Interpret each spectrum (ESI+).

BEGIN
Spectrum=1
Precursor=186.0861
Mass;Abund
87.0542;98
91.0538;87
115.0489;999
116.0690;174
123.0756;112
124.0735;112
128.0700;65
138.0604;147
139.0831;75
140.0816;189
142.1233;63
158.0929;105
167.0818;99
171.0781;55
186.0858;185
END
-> Low-mass fragments fit 128.0700 C6H10NO2+. No formula scored well. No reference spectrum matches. Elutes at 0.3 min.

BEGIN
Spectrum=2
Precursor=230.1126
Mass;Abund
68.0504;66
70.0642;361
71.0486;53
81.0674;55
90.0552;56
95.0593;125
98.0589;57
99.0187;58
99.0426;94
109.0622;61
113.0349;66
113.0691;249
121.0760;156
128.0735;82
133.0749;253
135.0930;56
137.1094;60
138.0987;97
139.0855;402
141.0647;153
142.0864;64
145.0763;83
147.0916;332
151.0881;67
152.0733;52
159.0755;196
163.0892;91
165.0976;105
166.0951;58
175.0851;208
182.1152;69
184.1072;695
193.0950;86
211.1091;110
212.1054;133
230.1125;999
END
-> Ion formula probably C9H16N3O4+. This scan alone may not settle the call. Estimated probability 0.80. Elutes at 0.4 min.
Fragment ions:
- 70.0642 = C4H8N+
- 71.0486 = C4H7O+
- 90.0552 = C3H8NO2+
- 95.0593 = C5H7N2+
- 98.0589 = C5H8NO+
- 99.0187 = C3H3N2O2+
- 113.0349 = C4H5N2O2+
- 121.0760 = C7H9N2+
- 133.0749 = C8H9N2+ loss of CH7NO4
- 139.0855 = C7H11N2O+ loss of C2H5NO3
- 141.0647 = C6H9N2O2+ loss of C3H7NO2
- 142.0864 = C7H12NO2+ loss of C2H4N2O2
- 159.0755 = C6H11N2O3+ loss of C3H5NO
- 184.1072 = C8H14N3O2+ loss of CH2O2
- 230.1125 = precursor

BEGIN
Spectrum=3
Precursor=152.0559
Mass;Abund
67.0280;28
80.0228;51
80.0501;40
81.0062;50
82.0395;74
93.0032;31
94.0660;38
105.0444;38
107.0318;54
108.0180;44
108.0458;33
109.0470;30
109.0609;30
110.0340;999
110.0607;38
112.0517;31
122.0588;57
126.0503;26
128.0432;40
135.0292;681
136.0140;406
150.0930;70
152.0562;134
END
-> The ion is C5H6N5O+. Likely class: Imidazopyrimidines. This scan alone may not settle the call. Estimated probability 0.90. Elutes at 0.4 min.
Fragment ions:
- 82.0395 = C3H4N3+ loss of C2H2N2O
- 108.0180 = C4H2N3O+ loss of CH4N2
- 110.0340 = C4H4N3O+ loss of CH2N2
- 135.0292 = C5H3N4O+ loss of NH3
- 152.0562 = precursor

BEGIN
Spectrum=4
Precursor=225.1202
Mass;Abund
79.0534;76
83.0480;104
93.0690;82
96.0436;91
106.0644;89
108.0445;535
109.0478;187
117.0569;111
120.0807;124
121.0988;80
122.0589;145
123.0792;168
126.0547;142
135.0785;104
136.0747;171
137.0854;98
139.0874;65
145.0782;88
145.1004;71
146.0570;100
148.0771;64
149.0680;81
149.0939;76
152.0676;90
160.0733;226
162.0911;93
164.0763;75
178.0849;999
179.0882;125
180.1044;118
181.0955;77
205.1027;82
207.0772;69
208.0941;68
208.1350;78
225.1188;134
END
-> No formula scored well. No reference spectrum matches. Elutes at 0.4 min.

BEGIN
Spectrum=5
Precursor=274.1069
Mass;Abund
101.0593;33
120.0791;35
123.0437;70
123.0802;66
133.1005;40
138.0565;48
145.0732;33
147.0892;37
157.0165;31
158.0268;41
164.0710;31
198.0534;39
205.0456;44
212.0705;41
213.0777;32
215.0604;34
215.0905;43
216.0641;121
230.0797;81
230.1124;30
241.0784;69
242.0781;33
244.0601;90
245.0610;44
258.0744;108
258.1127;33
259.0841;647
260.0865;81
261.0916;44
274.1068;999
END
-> Ion formula probably C15H16NO4+. This scan alone may not settle the call. Elutes at 0.8 min.

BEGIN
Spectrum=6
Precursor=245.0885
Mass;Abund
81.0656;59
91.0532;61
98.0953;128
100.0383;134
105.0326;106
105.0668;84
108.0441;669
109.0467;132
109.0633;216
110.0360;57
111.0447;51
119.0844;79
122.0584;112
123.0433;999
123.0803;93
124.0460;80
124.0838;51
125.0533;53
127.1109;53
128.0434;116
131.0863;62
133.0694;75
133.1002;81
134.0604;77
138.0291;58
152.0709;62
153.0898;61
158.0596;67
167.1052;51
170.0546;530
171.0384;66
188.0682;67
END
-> Low-mass fragments fit 170.0546 C6H8N3O3+, 138.0291 C5H4N3O2+, 119.0844 C9H11+, 108.0441 C6H6NO+, 100.0383 C4H6NO2+, 91.0532 C7H7+. No formula scored well. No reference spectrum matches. Elutes at 0.8 min.

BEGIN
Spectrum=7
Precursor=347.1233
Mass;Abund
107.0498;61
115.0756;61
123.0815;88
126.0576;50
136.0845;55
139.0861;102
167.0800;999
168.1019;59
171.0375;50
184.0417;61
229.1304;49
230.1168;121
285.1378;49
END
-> Ion formula probably C17H19N2O6+. Estimated probability 0.76. Elutes at 0.9 min.
Fragment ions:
- 115.0756 = C6H11O2+
- 139.0861 = C7H11N2O+
- 167.0800 = C8H11N2O2+
- 168.1019 = C9H14NO2+
- 230.1168 = C14H16NO2+
Ranked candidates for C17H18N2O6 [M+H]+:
- COC(=O)c1ccc(OC(=O)CN2C(=O)NC3(CCCC3)C2=O)cc1 9%
- O=C(O)C1=NC(C(=O)O)CC(C=CNCCc2ccc(O)c(O)c2)=C1 4%
- other 87%

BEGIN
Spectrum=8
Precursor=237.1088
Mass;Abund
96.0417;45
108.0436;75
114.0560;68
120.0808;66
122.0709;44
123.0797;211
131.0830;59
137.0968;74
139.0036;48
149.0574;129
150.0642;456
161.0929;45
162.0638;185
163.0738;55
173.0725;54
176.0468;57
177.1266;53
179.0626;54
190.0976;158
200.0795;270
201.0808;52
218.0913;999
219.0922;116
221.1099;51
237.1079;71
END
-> No formula scored well. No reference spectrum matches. Elutes at 1.1 min.

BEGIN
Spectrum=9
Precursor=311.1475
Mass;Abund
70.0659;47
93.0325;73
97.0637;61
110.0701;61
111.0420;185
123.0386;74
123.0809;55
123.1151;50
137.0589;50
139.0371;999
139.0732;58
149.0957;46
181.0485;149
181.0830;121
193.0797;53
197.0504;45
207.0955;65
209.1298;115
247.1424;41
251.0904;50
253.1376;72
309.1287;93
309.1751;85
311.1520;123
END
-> Ion formula probably C16H23O6+. This scan alone may not settle the call. Much of the strong signal is not assigned to this ion. Elutes at 3.2 min.

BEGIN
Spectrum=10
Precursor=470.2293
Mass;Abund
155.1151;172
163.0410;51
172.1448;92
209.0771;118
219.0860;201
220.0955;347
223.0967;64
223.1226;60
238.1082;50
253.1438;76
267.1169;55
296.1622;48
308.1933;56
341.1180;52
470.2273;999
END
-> [M+H]+ of C25H31N3O6; best candidate, uncertain: Di-caffeoyl-spermidine, O=C(C=Cc1ccc(O)c(O)c1)NCCCCNCCCNC(=O)C=Cc1ccc(O)c(O)c1. This scan alone may not settle the call. Estimated probability 0.68. Elutes at 3.2 min.
Fragment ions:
- 219.0860 = C9H15O6+
- 220.0955 = C12H14NO3+
- 223.1226 = C15H15N2+
- 238.1082 = C15H14N2O+•
- 253.1438 = C17H19NO+•
- 296.1622 = C19H22NO2+
- 470.2273 = precursor
Ranked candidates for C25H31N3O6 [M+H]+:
- Di-caffeoyl-spermidine, O=C(C=Cc1ccc(O)c(O)c1)NCCCCNCCCNC(=O)C=Cc1ccc(O)c(O)c1 68%
- NCCCCN(CCCNC(=O)C=Cc1ccc(O)c(O)c1)C(=O)C=Cc1ccc(O)c(O)c1 5%
- NCCCN(CCCCNC(=O)C=Cc1ccc(O)c(O)c1)C(=O)C=Cc1ccc(O)c(O)c1 5%
- other 22%

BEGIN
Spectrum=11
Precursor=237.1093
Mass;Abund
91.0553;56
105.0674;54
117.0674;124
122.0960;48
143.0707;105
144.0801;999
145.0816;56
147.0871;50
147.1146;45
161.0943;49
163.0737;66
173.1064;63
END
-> Low-mass fragments fit 173.1064 C11H13N2+, 144.0801 C10H10N+. No formula scored well. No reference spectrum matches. Elutes at 3.3 min.

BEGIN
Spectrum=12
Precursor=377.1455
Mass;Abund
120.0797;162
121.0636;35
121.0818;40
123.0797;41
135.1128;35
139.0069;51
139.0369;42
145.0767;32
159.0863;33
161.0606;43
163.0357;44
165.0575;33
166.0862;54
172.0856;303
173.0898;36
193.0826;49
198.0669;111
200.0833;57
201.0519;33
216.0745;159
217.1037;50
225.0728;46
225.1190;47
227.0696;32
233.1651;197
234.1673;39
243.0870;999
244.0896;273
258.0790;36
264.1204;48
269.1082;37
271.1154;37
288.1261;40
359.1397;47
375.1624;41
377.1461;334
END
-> [M+H]+ of C17H20N4O6, probably Riboflavin, Cc1cc2nc3c(=O)[nH]c(=O)nc-3n(CC(O)C(O)C(O)CO)c2cc1C. Estimated probability 0.90. Elutes at 3.3 min.
Fragment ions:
- 120.0797 = C8H10N+
- 166.0862 = C9H12NO2+
- 172.0856 = C10H10N3+
- 198.0669 = C13H10O2+•
- 243.0870 = C12H11N4O2+ from *n1c2nc(=O)[nH]c(=O)c-2nc2cc(C)c(C)cc21
- 377.1461 = precursor
Ranked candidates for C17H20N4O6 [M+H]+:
- Riboflavin, Cc1cc2nc3c(=O)[nH]c(=O)nc-3n(CC(O)C(O)C(O)CO)c2cc1C 90%
- other 10%

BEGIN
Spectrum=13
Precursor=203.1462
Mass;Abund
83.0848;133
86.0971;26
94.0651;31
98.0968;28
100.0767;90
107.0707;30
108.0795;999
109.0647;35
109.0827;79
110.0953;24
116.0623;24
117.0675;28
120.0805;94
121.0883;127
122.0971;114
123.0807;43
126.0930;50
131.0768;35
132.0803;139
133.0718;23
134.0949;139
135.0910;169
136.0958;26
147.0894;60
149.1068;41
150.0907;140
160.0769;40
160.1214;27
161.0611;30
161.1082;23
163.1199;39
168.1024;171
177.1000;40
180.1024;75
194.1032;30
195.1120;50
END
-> Low-mass fragments fit 83.0848 C6H11+. No formula scored well. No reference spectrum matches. Elutes at 3.6 min.

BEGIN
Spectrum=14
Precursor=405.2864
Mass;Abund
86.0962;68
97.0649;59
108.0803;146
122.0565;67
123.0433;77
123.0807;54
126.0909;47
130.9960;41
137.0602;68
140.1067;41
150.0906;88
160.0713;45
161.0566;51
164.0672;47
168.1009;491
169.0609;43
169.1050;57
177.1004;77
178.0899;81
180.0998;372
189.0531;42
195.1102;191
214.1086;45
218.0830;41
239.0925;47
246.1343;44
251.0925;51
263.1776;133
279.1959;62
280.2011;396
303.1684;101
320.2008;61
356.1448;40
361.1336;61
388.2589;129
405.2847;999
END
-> Precursor loses NH3 to 388.2589. Low-mass fragments fit 150.0906 C9H12NO+, 140.1067 C8H14NO+, 126.0909 C7H12NO+, 108.0803 C7H10N+, 97.0649 C6H9O+, 86.0962 C5H12N+. Candidate ion formulas, none certain: C22H37N4O3+ 0.48. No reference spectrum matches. Elutes at 3.6 min.

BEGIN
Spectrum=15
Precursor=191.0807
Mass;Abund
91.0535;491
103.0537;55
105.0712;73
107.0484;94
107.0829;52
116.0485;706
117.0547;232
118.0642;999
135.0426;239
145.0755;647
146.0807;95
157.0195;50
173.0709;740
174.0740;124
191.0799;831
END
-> Likely formula C10H10N2O2 ([M+H]+, ion C10H11N2O2+). Estimated probability 0.90. Elutes at 3.6 min.
Fragment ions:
- 91.0535 = C7H7+
- 103.0537 = C8H7+ loss of C2H4N2O2
- 107.0484 = C7H7O+ loss of C3H4N2O
- 116.0485 = C8H6N+ loss of C2H5NO2
- 118.0642 = C8H8N+ loss of C2H3NO2
- 135.0426 = C8H7O2+ loss of C2H4N2
- 145.0755 = C9H9N2+ loss of CH2O2
- 173.0709 = C10H9N2O+ loss of H2O
- 191.0799 = precursor
Ranked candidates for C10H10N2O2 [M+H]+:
- 6,7-dimethyl-1,4-dihydroquinoxaline-2,3-dione, Cc1cc2[nH]c(=O)c(=O)[nH]c2cc1C 12%
- other 88%

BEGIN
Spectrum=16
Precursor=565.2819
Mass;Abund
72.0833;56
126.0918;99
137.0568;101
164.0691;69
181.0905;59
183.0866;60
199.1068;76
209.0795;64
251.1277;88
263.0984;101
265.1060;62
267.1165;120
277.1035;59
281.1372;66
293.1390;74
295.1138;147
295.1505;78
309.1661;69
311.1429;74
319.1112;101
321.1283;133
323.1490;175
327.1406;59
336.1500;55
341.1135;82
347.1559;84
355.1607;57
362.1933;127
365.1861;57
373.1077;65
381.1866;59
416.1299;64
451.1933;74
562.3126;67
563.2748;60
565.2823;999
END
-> Ion formula probably C24H46NaO13+. Another ion of the same compound would help confirm this. Elutes at 3.7 min.

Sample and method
Study organism: Homo sapiens
Mass spectrometer: maXis
Sample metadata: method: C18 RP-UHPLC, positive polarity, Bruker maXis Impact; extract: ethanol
Title: CIAO C18-LC-MS/MS Positive Polarity
